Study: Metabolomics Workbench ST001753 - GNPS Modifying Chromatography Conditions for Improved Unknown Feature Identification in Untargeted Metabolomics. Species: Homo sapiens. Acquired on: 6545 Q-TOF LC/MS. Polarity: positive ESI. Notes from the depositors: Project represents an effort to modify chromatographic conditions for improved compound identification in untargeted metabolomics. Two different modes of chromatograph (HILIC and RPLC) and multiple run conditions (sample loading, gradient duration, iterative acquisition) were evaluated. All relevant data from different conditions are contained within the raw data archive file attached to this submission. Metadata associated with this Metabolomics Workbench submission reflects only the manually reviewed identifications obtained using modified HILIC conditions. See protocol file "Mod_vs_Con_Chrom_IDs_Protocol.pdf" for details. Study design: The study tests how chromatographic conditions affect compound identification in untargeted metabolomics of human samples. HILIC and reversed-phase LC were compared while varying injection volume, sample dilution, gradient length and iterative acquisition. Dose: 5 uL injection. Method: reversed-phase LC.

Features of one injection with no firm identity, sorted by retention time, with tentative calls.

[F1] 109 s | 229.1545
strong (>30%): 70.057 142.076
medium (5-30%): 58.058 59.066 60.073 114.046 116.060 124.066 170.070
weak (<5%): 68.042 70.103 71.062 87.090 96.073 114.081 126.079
Composition C11H21N2O3+; not identified further. A better scan would help confirm this.

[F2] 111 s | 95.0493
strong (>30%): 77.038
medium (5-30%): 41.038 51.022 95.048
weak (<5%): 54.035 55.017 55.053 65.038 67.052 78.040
Tentatively Phenol, Oc1ccccc1 (C6H6O, [M+H]+). A better scan would help confirm this. (p = 0.68).
Candidates for C6H6O [M+H]+, with the chance of each: Phenol, Oc1ccccc1: 0.68; none of these: 0.32
Assigned peaks: 41.038 = C3H5+ (C3H2O lost); 51.022 = C4H3+ (C2H4O lost); 77.038 = C6H5+ (H2O lost); 95.048 = C6H7O+ precursor

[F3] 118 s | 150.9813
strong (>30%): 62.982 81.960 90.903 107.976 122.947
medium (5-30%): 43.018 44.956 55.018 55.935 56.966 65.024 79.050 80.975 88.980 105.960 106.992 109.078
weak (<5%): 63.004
Losses from the precursor: HNCO to 107.976, CO2 to 106.992. No confident formula. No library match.

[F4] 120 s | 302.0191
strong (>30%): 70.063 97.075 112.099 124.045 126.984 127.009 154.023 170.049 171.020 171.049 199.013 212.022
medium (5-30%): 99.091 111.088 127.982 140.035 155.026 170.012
Small ions: 99.091 C5H11N2+. No confident formula. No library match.

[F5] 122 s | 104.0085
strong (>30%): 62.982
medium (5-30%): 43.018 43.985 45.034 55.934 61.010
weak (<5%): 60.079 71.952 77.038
Small ions: 43.018 C2H3O+. No confident formula. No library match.

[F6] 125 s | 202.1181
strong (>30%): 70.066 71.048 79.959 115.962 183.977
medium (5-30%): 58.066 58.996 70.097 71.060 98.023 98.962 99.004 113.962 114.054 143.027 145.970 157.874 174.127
Composition C8H16N3O3+; not identified further. A better scan would help confirm this. Some main peaks are unassigned, so the spectrum may be mixed.

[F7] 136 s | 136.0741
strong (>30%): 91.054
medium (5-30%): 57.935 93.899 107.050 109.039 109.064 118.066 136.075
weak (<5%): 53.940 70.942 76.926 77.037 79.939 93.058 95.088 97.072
Small ions: 91.054 C7H7+. No confident formula. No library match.

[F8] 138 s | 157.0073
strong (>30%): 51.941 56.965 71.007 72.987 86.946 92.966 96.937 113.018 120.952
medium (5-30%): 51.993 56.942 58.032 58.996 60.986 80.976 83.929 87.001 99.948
Losses from the precursor: C3H2O3 to 71.007. No confident formula. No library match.
